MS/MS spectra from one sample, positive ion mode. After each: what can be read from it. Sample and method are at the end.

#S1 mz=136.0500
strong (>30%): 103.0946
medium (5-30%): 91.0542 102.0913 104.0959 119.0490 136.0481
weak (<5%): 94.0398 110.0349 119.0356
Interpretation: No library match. Formula: undetermined. Fragments with one fitting formula: 91.0542 C7H7+. RT 15 s.

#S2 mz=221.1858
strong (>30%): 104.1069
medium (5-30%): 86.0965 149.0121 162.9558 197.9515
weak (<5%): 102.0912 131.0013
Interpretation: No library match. Formula candidates: C10H25N2O3+ (57% of fragment height). Fragments with one fitting formula: 104.1069 C5H14NO+, 86.0965 C5H12N+. Possible markers: 104.1069 (choline). RT 16 s.

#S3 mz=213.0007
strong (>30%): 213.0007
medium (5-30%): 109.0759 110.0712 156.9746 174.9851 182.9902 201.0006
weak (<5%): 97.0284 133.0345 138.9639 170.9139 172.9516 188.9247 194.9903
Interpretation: Likely metal adduct ion. RT 18 s.

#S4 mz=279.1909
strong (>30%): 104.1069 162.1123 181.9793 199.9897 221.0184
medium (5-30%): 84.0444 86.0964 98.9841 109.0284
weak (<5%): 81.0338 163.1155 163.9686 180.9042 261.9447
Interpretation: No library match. Formula: undetermined. Fragments with one fitting formula: 162.1123 C7H16NO3+, 104.1069 C5H14NO+, 86.0964 C5H12N+. Possible markers: 104.1069 (choline), 86.0964 (leucine or isoleucine immonium). RT 18 s.

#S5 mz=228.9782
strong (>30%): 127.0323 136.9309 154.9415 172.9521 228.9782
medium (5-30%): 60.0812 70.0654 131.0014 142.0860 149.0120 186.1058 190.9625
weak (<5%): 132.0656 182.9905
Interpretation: Likely inorganic or metal-containing ion. A better scan would help confirm this. RT 19 s.

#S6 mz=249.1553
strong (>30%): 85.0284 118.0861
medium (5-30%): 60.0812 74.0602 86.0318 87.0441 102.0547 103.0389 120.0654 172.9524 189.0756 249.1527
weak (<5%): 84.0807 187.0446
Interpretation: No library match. Formula candidates: C9H21N4O4+ (72% of fragment height). Fragments with one fitting formula: 120.0654 C4H10NO3+, 118.0861 C5H12NO2+, 102.0547 C4H8NO2+, 74.0602 C3H8NO+, 60.0812 C3H10N+. RT 19 s.

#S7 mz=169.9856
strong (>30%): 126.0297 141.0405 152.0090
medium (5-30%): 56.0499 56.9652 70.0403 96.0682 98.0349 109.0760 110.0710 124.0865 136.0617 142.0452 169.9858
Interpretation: Likely inorganic or metal-containing ion. A better scan would help confirm this. RT 19 s.

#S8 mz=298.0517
strong (>30%): 84.0444 [C4H6NO+] 84.0809 [C5H10N+] 130.0497 [C5H8NO3+ loss of C3H8N2O2S2] 177.0326 [C5H9N2O3S+ loss of C3H7NO2S] 257.0764
medium (5-30%): 76.0395 [C2H6NO2+] 86.0964 [C5H12N+] 102.0549 [C4H8NO2+ loss of C4H8N2O3S2] 122.0268 [C3H8NO2S+ loss of C5H8N2O3S] 129.1020 [C6H13N2O+ loss of C2H3NO4S2] 131.0450 [C4H7N2O3+ loss of C4H9NO2S2] 211.0712 235.0211 [C7H11N2O3S2+ loss of CH5NO2] 298.0526 [precursor]
Interpretation: Likely Cystinylglycine, NC(CSSCC(N)C(=O)NCC(=O)O)C(=O)O or a close isomer (C8H15N3O5S2, [M+H]+). Likely class: Carboxylic acids and derivatives. RT 19 s.
Ranked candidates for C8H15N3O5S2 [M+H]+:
- Cystinylglycine, NC(CSSCC(N)C(=O)NCC(=O)O)C(=O)O 0.80
- NCC(=O)NC(CSSCC(N)C(=O)O)C(=O)O 0.03
- none of these 0.17

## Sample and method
Source: Mus musculus
Mass spectrometer: Q Exactive
Preparation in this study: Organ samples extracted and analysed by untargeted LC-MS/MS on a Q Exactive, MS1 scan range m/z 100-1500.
Material: trachea
Sex: female
Dataset: ABX 3D Mouse Plates 22-28
MassIVE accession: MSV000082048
